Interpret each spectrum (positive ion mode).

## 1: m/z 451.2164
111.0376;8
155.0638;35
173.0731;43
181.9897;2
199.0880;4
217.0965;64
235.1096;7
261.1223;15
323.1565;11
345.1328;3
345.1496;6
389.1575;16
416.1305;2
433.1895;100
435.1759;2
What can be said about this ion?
Ion formula probably C20H35O11+. This ion alone may not settle the call. Much of the strong signal is not assigned to this ion. Observed at 21 s.

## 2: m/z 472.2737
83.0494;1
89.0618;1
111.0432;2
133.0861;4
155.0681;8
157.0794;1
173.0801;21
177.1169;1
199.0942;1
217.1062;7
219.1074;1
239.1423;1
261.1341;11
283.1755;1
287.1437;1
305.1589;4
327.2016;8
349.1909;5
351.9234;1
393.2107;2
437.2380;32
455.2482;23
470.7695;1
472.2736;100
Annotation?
Tentatively O=C(O)CCCCC(=O)OCCOCCOCCOCCOCCOCCOCCO or a related isomer (C20H38O11, [M+NH4]+). Observed at 21 s.
Structure candidates for C20H38O11 [M+NH4]+, most likely first: O=C(O)CCCCC(=O)OCCOCCOCCOCCOCCOCCOCCO: 0.42; other: 0.58
Peaks: m/z 472.2736 C20H42NO11+ (precursor); m/z 455.2482 C20H39O11+ (NH3 lost); m/z 437.2380 C20H37O10+ (H2O + NH3 lost); m/z 393.2107 C18H33O9+ (C2H9NO2 lost); m/z 327.2016 C14H31O8+; m/z 217.1062 C10H17O5+; m/z 173.0801 C8H13O4+; m/z 133.0861 C6H13O3+; m/z 111.0432 C6H7O2+

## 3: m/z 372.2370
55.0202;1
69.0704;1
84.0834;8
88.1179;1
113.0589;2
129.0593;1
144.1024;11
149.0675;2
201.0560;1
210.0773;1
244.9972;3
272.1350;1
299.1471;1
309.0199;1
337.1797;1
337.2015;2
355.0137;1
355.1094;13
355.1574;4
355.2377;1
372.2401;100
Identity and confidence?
Neutral losses: H2O + NH3 to 337.2015. By mass alone: 144.1024 C7H14NO2+, 69.0704 C5H9+. Observed at 29 s.

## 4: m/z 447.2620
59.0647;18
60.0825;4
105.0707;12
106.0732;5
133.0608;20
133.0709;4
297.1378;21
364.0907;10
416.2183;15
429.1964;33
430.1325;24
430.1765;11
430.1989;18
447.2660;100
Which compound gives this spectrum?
Neutral losses: CH5N to 416.2183. By mass alone: 105.0707 C8H9+. Observed at 32 s.

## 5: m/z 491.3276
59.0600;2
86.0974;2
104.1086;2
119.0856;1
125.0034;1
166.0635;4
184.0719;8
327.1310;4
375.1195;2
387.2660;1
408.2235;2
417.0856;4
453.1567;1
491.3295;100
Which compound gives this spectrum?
By mass alone: 119.0856 C9H11+, 86.0974 C5H12N+, 59.0600 C2H7N2+. Observed at 73 s.

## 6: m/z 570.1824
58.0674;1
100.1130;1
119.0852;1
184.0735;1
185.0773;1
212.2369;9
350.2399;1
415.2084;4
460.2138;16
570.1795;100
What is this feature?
By mass alone: 119.0852 C9H11+, 100.1130 C6H14N+. Observed at 73 s.

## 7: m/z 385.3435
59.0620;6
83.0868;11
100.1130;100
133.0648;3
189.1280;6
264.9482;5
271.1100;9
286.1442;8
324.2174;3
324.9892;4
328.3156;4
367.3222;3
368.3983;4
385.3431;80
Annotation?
By mass alone: 100.1130 C6H14N+. Tentative formulas, best first: C22H45N2O3+ (score 0.20, explains 37%). Observed at 91 s.

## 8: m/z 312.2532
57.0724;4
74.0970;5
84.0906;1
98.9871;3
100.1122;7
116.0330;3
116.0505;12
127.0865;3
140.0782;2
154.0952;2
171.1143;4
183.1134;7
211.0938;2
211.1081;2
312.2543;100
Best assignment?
Ion formula probably C18H34NO3+. Observed at 110 s.

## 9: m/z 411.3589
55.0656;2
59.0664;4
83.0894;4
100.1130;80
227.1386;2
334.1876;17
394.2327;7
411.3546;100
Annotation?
By mass alone: 100.1130 C6H14N+. Tentative formulas, best first: C24H47N2O3+ (score 0.34, explains 44%). Observed at 111 s.

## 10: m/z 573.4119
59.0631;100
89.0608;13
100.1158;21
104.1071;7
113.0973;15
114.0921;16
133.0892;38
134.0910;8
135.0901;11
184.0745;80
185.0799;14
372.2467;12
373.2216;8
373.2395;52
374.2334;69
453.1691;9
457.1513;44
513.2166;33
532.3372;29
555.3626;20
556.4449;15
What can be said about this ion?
By mass alone: 114.0921 C6H12NO+, 104.1071 C5H14NO+, 89.0608 C4H9O2+. Observed at 112 s.

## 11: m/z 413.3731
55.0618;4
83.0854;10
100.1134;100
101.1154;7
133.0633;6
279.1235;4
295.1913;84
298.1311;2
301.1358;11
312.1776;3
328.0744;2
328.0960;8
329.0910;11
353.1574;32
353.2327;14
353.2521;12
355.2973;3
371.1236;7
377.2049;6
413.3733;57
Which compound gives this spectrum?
Ion formula probably C24H49N2O3+. Observed at 131 s.

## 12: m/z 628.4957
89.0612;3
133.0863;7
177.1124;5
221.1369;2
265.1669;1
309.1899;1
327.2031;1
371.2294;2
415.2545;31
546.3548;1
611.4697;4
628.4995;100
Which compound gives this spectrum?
Ion C32H70NO10+, likely [M+NH4]+ of C32H66O10; structure open. Observed at 135 s.
Structure candidates for C32H66O10 [M+NH4]+, most likely first: CCCCCCCCCCCCCCOCCOCCOCCOCCOCCOCCOCCOCCOCCO: 0.44; CCCCCCCCCCCCC(C)OCCOCCOCCOCCOCCOCCOCCOCCOCCO (in silico): 0.03; other: 0.53
Peaks: m/z 628.4995 C32H70NO10+ (precursor); m/z 611.4697 C32H67O10+ (NH3 lost); m/z 415.2545 C18H39O10+; m/z 371.2294 C16H35O9+; m/z 177.1124 C8H17O4+; m/z 133.0863 C6H13O3+

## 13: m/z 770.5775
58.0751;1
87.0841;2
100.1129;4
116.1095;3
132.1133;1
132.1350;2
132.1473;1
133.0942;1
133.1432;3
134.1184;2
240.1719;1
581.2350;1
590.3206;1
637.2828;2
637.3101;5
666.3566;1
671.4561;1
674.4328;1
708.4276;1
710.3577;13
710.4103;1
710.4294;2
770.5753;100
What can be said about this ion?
By mass alone: 134.1184 C6H16NO2+, 132.1133 C5H14N3O+, 100.1129 C6H14N+. Observed at 150 s.

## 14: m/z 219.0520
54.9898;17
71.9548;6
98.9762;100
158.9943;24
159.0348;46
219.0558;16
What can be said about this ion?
Likely metal adduct ion. Observed at 174 s.

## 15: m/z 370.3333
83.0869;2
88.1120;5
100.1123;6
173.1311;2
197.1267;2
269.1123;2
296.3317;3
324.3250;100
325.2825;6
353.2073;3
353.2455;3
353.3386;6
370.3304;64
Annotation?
Tentative formulas, best first: C22H44NO3+ (score 0.83, explains 43%). Top candidate: [M+H]+ of C22H43NO3. Assuming C22H44NO3+: main product ions: 324.3250 C21H42NO+, 100.1123 C6H14N+, 88.1120 C5H14N+. Observed at 241 s.

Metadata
Source: Homo sapiens
Treatment: peak exercise
Clinical group: healthy control
Method: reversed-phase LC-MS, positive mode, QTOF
Material: plasma
Project: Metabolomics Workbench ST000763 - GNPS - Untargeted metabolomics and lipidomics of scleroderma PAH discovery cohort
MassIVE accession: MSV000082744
